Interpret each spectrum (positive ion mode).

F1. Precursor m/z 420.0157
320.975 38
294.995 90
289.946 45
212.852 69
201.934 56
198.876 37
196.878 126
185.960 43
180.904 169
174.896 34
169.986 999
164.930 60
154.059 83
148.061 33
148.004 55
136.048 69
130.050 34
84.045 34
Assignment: Reads as inorganic or metal-containing ion. Estimated probability 0.80. RT 0.3 min.

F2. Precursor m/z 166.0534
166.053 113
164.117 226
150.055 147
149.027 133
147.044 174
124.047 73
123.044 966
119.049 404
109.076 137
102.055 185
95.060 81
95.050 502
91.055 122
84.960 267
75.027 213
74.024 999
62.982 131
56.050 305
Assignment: Likely Methionine sulfoxide, C[S+]([O-])CCC(N)C(=O)O (C5H11NO3S, [M+H]+). Much of the strong signal is not assigned to this ion. RT 0.3 min.

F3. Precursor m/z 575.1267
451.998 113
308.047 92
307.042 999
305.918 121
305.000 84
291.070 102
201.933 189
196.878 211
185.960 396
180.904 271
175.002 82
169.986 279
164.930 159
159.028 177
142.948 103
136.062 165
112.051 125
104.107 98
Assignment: Low-mass fragments fit 112.051 C4H6N3O+, 104.107 C5H14NO+. RT 0.4 min.

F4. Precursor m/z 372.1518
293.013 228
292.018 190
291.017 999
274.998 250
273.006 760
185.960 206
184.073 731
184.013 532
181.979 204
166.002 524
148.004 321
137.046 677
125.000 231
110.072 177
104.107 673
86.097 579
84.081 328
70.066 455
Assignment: Low-mass fragments fit 110.072 C5H8N3+, 104.107 C5H14NO+, 86.097 C5H12N+, 84.081 C5H10N+, 70.066 C4H8N+. RT 0.4 min.

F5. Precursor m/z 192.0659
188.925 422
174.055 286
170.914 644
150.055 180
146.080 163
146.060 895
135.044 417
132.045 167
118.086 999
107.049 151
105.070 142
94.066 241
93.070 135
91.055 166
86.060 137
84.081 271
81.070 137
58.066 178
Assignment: Tentative composition C10H10NO3+. RT 0.5 min.

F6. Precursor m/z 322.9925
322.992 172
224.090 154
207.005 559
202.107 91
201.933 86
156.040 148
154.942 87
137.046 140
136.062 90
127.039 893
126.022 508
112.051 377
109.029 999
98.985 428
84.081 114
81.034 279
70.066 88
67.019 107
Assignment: Low-mass fragments fit 112.051 C4H6N3O+, 109.029 C6H5O2+, 84.081 C5H10N+, 81.034 C5H5O+, 70.066 C4H8N+, 67.019 C4H3O+. RT 0.6 min.

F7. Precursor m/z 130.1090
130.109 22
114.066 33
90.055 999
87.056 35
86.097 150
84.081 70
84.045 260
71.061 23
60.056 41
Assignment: Low-mass fragments fit 86.097 C5H12N+, 84.081 C5H10N+. RT 0.7 min.

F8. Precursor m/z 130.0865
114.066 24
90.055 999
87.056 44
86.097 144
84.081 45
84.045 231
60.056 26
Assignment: Ion C6H12NO2+, likely [M+H]+ of C6H11NO2; structure open. Estimated probability 0.87. RT 0.7 min.
Peak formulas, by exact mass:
90.055: C3H8NO2+
86.097: C5H12N+
84.081: C5H10N+
84.045: C4H6NO+
Possible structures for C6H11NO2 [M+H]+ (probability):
2-(prop-1-en-2-ylamino)propanoic acid, C=C(C)NC(C)C(=O)O 17%
something else 83%

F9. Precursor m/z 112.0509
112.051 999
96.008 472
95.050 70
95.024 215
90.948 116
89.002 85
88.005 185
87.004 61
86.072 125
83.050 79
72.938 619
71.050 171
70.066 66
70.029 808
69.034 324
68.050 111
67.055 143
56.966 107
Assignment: Ion C4H6N3O+, likely [M+H]+ of C4H5N3O; structure open. RT 0.8 min.

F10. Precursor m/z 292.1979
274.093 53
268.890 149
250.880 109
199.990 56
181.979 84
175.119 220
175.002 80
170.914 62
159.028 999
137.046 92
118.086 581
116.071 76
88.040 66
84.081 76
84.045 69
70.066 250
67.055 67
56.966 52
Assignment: Low-mass fragments fit 118.086 C5H12NO2+, 88.040 C3H6NO2+, 84.081 C5H10N+, 84.045 C4H6NO+, 70.066 C4H8N+, 67.055 C5H7+. RT 1.1 min.

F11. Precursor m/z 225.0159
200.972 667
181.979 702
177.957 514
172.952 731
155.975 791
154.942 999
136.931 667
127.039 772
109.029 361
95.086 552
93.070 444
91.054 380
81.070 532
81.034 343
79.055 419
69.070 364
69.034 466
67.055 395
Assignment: Neutral losses: H3PO4 to 127.039. Low-mass fragments fit 81.034 C5H5O+, 69.070 C5H9+, 69.034 C4H5O+, 67.055 C5H7+. RT 1.4 min.

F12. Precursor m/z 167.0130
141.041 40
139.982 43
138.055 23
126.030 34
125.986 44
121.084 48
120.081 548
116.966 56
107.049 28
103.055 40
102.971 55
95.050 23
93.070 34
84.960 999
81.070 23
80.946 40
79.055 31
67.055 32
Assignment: Reads as calcium adduct ion (CaC5H7N2O2+). This scan alone may not settle the call. Estimated probability 0.83. RT 1.8 min.

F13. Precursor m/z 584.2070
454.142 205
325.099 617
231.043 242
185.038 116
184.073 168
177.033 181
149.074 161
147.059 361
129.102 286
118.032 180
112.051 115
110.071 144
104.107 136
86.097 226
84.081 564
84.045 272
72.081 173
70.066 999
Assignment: Tentative composition C21H38N5O10S2+. Estimated probability 0.59. RT 2.1 min.
Peak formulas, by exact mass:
185.038: C7H9N2O2S+
184.073: C9H12O4+•
177.033: C5H9N2O3S+
149.074: C5H13N2OS+
147.059: C5H11N2OS+
129.102: C6H13N2O+
118.032: C4H8NOS+
112.051: C4H6N3O+
110.071: C5H8N3+
104.107: C5H14NO+
86.097: C5H12N+
84.081: C5H10N+
84.045: C4H6NO+
72.081: C4H10N+
70.066: C4H8N+
Possible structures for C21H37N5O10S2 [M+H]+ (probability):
CC(C)(CO)C(O)C(=O)NCCC(=O)NCCSSCC(NC(=O)CCC(N)C(=O)O)C(=O)NCC(=O)O (in silico) 16%
something else 84%

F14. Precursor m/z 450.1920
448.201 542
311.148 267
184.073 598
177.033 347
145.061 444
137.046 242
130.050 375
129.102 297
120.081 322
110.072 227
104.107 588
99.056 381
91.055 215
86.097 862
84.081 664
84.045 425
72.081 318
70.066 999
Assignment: Low-mass fragments fit 145.061 C5H9N2O3+, 130.050 C5H8NO3+, 120.081 C8H10N+, 110.072 C5H8N3+, 104.107 C5H14NO+, 99.056 C4H7N2O+, 91.055 C7H7+, 86.097 C5H12N+, 84.081 C5H10N+, 84.045 C4H6NO+, 72.081 C4H10N+, 70.066 C4H8N+. RT 2.3 min.

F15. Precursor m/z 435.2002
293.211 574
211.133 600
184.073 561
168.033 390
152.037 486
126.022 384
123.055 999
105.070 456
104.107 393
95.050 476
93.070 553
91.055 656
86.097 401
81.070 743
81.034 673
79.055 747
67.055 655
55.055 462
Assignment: Low-mass fragments fit 105.070 C8H9+, 104.107 C5H14NO+, 95.050 C6H7O+, 93.070 C7H9+, 91.055 C7H7+, 86.097 C5H12N+, 81.070 C6H9+, 81.034 C5H5O+, 79.055 C6H7+, 67.055 C5H7+, 55.055 C4H7+. RT 2.5 min.

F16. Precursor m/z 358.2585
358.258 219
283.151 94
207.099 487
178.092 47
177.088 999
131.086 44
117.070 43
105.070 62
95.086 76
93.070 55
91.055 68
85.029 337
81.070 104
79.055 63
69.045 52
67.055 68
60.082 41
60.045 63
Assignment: Ion formula C19H36NO5+; adduct and structure open. This scan alone may not settle the call. Much of the strong signal is not assigned to this ion. RT 2.5 min.

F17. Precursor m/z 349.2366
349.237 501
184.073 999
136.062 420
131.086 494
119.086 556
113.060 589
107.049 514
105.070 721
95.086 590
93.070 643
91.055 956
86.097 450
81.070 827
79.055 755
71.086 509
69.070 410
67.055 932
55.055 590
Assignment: Low-mass fragments fit 131.086 C10H11+, 119.086 C9H11+, 113.060 C6H9O2+, 107.049 C7H7O+, 105.070 C8H9+, 95.086 C7H11+, 93.070 C7H9+, 91.055 C7H7+, 86.097 C5H12N+, 81.070 C6H9+, 79.055 C6H7+, 71.086 C5H11+, 69.070 C5H9+, 67.055 C5H7+, 55.055 C4H7+. RT 2.8 min.

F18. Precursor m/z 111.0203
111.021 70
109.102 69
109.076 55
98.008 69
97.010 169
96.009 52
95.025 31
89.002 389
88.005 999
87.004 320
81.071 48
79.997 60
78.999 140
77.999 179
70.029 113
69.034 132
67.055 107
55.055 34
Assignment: Low-mass fragments fit 96.009 C4H2NO2+. RT 2.9 min.

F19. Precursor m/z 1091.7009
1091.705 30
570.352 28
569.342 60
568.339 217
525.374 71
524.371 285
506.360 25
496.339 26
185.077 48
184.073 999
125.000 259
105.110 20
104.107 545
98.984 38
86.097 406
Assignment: A weak lead: LPC 20:3, C28H52NO7P, [2M+H]+. This ion alone may not settle the call. Estimated probability 0.62. RT 3.0 min.
Peak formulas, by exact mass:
1091.705: C56H105N2O14P2+ (precursor)
184.073: C5H15NO4P+
125.000: C2H6O4P+
104.107: C5H14NO+
86.097: C5H12N+

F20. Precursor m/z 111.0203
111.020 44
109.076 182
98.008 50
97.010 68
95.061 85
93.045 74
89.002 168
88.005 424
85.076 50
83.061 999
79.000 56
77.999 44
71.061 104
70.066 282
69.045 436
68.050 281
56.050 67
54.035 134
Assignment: No confident match or formula. RT 4.0 min.

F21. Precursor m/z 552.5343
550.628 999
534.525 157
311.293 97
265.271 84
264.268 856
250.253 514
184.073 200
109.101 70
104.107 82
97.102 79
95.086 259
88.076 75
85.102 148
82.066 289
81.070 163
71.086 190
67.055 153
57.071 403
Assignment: Ion formula C35H70NO3+; adduct and structure open. Estimated probability 1.00. RT 4.0 min.
Peak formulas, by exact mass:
534.525: C35H68NO2+
264.268: C18H34N+
250.253: C17H32N+
109.101: C8H13+
104.107: C5H14NO+
97.102: C7H13+
95.086: C7H11+
88.076: C4H10NO+
85.102: C6H13+
82.066: C5H8N+
81.070: C6H9+
71.086: C5H11+
67.055: C5H7+
57.071: C4H9+

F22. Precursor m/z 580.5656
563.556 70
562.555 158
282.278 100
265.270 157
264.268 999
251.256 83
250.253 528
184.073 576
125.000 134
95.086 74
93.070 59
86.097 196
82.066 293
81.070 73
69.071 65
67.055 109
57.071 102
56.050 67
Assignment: Low-mass fragments fit 95.086 C7H11+, 93.070 C7H9+, 86.097 C5H12N+, 82.066 C5H8N+, 81.070 C6H9+, 69.071 C5H9+, 67.055 C5H7+, 57.071 C4H9+, 56.050 C3H6N+. RT 4.3 min.

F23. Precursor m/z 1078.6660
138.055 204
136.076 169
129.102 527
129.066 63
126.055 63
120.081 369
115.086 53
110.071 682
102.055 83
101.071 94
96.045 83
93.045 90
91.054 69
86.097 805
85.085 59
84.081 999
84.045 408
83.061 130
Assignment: Low-mass fragments fit 129.066 C5H9N2O2+, 120.081 C8H10N+, 115.086 C5H11N2O+, 110.071 C5H8N3+, 102.055 C4H8NO2+, 101.071 C4H9N2O+, 96.045 C5H6NO+, 93.045 C5H5N2+, 91.054 C7H7+, 86.097 C5H12N+, 84.081 C5H10N+, 84.045 C4H6NO+, 83.061 C4H7N2+. RT 6.0 min.

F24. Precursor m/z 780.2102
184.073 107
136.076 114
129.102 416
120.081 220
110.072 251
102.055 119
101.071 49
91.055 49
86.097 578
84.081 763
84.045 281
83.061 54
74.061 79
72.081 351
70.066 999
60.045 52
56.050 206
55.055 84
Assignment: Low-mass fragments fit 120.081 C8H10N+, 110.072 C5H8N3+, 102.055 C4H8NO2+, 86.097 C5H12N+, 84.081 C5H10N+, 84.045 C4H6NO+, 83.061 C4H7N2+, 74.061 C3H8NO+, 72.081 C4H10N+, 70.066 C4H8N+, 60.045 C2H6NO+, 56.050 C3H6N+, 55.055 C4H7+. RT 6.0 min.

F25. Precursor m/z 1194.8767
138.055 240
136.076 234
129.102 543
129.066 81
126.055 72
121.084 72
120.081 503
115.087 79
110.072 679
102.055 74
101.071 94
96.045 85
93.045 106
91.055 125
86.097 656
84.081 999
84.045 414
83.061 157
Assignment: Low-mass fragments fit 129.066 C5H9N2O2+, 120.081 C8H10N+, 115.087 C5H11N2O+, 110.072 C5H8N3+, 102.055 C4H8NO2+, 101.071 C4H9N2O+, 96.045 C5H6NO+, 93.045 C5H5N2+, 91.055 C7H7+, 86.097 C5H12N+, 84.081 C5H10N+, 84.045 C4H6NO+, 83.061 C4H7N2+. RT 6.1 min.

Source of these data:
Organism or sample type: Mus musculus
Mass spectrometer: Q Exactive
Sample: method: C8 column, positive mode, Q Exactive; extract: methanol-water (1:1); latitude and longitude as deposited: 35.19 N, 97.44 W; material: heart slices
Data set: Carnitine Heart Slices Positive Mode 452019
